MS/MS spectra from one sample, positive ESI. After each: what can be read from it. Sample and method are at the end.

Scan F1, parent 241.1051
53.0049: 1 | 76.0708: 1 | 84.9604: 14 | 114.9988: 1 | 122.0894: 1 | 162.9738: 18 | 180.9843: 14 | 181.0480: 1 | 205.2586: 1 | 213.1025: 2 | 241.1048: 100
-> Reads as inorganic or metal-containing ion. RT 4.9 min.

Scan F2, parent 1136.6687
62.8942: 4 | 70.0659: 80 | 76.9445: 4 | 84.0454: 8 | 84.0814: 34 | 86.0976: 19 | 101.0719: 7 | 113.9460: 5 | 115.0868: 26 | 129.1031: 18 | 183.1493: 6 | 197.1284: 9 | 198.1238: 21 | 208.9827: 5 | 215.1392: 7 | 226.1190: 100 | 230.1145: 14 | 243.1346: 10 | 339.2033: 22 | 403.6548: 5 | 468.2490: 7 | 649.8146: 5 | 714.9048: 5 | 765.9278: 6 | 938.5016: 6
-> By mass alone: 129.1031 C6H13N2O+, 115.0868 C5H11N2O+, 84.0814 C5H10N+, 70.0659 C4H8N+. No confident formula. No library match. RT 4.9 min.

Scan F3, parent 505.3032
70.0659: 95 "C4H8N+" | 71.0693: 16 | 86.0609: 8 "C4H8NO+" | 86.0972: 15 "C5H12N+" | 91.8880: 5 | 136.0759: 21 "C8H10NO+" | 137.0793: 8 | 171.0767: 4 "C7H11N2O3+" | 229.1550: 100 "C11H21N2O3+" | 230.1584: 74 | 249.1595: 6 "C14H21N2O2+" | 250.1633: 9 | 302.1709: 4 "C13H24N3O5+" | 336.1566: 4 "C16H22N3O5+"
-> Tentatively CCC(C)C(NC(=O)C1CCCN1C(=O)C(NC(=O)C(N)Cc1ccc(O)cc1)C(C)CC)C(=O)O or a related isomer (C26H40N4O6, [M+H]+). RT 4.8 min.

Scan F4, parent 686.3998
70.0659: 100 "C4H8N+" | 86.0974: 5 "C5H12N+" | 98.0609: 4 "C5H8NO+" | 112.0874: 33 "C5H10N3+" | 115.0869: 3 | 120.0815: 3 | 127.0869: 13 "C6H11N2O+" | 140.0825: 7 "C6H10N3O+" | 154.0983: 6 "C7H12N3O+" | 155.0815: 20 "C7H11N2O2+" | 157.1088: 14 "C6H13N4O+" | 169.1087: 48 "C7H13N4O+" | 197.1038: 20 "C8H13N4O2+" | 214.1312: 5 "C8H16N5O2+" | 217.1334: 8 "C13H17N2O+" | 229.1551: 26 "C11H21N2O3+" | 413.2323: 5 "C25H33O5+" | 686.4021: 3 "precursor"
-> Tentatively CCC(C)C(NC(=O)C1CCCN1C(=O)C(Cc1ccccc1)NC(=O)C1CCCN1C(=O)CNC(=O)C(N)CCCNC(=N)N)C(=O)O or a related isomer (C33H51N9O7, [M+H]+). Likely class: Polypeptides. RT 4.7 min.
Candidates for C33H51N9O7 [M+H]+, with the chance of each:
- CCC(C)C(NC(=O)C1CCCN1C(=O)C(Cc1ccccc1)NC(=O)C1CCCN1C(=O)CNC(=O)C(N)CCCNC(=N)N)C(=O)O (0.60)
- something else (0.40)

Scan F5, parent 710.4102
55.0553: 7 "C4H7+" | 70.0659: 76 "C4H8N+" | 72.0816: 100 "C4H10N+" | 86.0970: 53 "C5H12N+" | 127.0871: 20 "C6H11N2O+" | 155.0819: 22 "C7H11N2O2+" | 161.1178: 3 | 163.8082: 3 | 169.1336: 22 "C9H17N2O+" | 173.0946: 3 | 181.0981: 16 "C9H13N2O2+" | 197.1295: 10 "C10H17N2O2+" | 199.1089: 11 "C9H15N2O3+" | 209.0931: 12 "C10H13N2O3+" | 215.1392: 63 "C10H19N2O3+" | 227.1027: 7 "C10H15N2O4+" | 262.1547: 5 "C14H20N3O2+" | 272.1605: 23 "C12H22N3O4+" | 280.1669: 13 "C14H22N3O3+" | 308.1599: 7 | 393.2529: 6 | 411.2616: 5 "C20H35N4O5+" | 421.2465: 6 "C21H33N4O5+" | 439.2582: 5 | 519.7856: 4
-> Likely CC(C)CC(NC(=O)C(NC(=O)C1CCCN1C(=O)C(N)CCC(=O)O)C(C)C)C(=O)NCC(=O)N1CCCC1C(=O)NC(C(=O)O)C(C)C or a close isomer (C33H55N7O10, [M+H]+). RT 4.8 min.
Candidates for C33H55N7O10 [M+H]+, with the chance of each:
- CC(C)CC(NC(=O)C(NC(=O)C1CCCN1C(=O)C(N)CCC(=O)O)C(C)C)C(=O)NCC(=O)N1CCCC1C(=O)NC(C(=O)O)C(C)C (0.74)
- something else (0.26)

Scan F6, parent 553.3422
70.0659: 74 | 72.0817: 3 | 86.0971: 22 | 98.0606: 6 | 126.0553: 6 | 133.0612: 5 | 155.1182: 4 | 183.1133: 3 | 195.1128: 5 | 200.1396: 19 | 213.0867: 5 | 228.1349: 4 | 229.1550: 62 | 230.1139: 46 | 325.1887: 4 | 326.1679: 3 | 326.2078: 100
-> By mass alone: 126.0553 C6H8NO2+, 98.0606 C5H8NO+, 86.0971 C5H12N+. No confident formula. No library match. RT 4.7 min.

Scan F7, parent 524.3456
70.0659: 73 "C4H8N+" | 72.0816: 15 "C4H10N+" | 86.0971: 14 "C5H12N+" | 116.0710: 30 "C5H10NO2+" | 169.1337: 100 "C9H17N2O+" | 185.1653: 20 "C10H21N2O+" | 197.1287: 78 "C10H17N2O2+" | 213.1598: 15 "C11H21N2O2+" | 310.2125: 16 "C16H28N3O3+" | 312.1921: 25 "C15H26N3O4+" | 381.2874: 3 | 409.2805: 5 "C21H37N4O4+"
-> Tentatively CC(C)CC(NC(=O)C(N)C(C)C)C(=O)N1CCCC1C(=O)NC(C(=O)N1CCCC1C(=O)O)C(C)C or a related isomer (C26H45N5O6, [M+H]+). Likely class: Polypeptides. RT 4.7 min.
Candidates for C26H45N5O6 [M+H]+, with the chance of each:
- CC(C)CC(NC(=O)C(N)C(C)C)C(=O)N1CCCC1C(=O)NC(C(=O)N1CCCC1C(=O)O)C(C)C (0.61)
- CCC(C)C(NC(=O)C(N)C(C)C)C(=O)N1CCCC1C(=O)NC(C(=O)N1CCCC1C(=O)O)C(C)C (in silico) (0.03)
- something else (0.36)

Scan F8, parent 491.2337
70.0659: 76 "C4H8N+" | 72.0815: 3 | 104.0534: 3 | 116.0709: 17 "C5H10NO2+" | 120.0812: 8 "C8H10N+" | 136.0761: 4 "C8H10NO+" | 199.1082: 3 | 206.1006: 4 | 213.1236: 100 "C10H17N2O3+" | 217.1342: 5 "C13H17N2O+" | 227.1031: 7 "C10H15N2O4+" | 229.1183: 4 "C10H17N2O4+" | 229.1549: 22 "C11H21N2O3+" | 245.1290: 4 "C14H17N2O2+" | 251.1222: 7 "C13H19N2OS+" | 279.1171: 3 | 344.1819: 5
-> Likely formula C24H34N4O5S ([M+H]+, ion C24H35N4O5S+). Likely class: Polypeptides. A better scan would help confirm this. RT 4.7 min.
Candidates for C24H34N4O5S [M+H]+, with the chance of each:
- CSCCC(N)C(=O)NC(Cc1ccccc1)C(=O)N1CCCC1C(=O)N1CCCC1C(=O)O (in silico) (0.19)
- something else (0.81)

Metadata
Source: Bacteroides vulgatus
MS platform: Q Exactive
Sample metadata: treatment: chemical mixture added; strain: ATCC 8482; method: C18 reverse phase, positive ESI, Q Exactive; time: 0 h; extract: methanol-water 1:1
Project: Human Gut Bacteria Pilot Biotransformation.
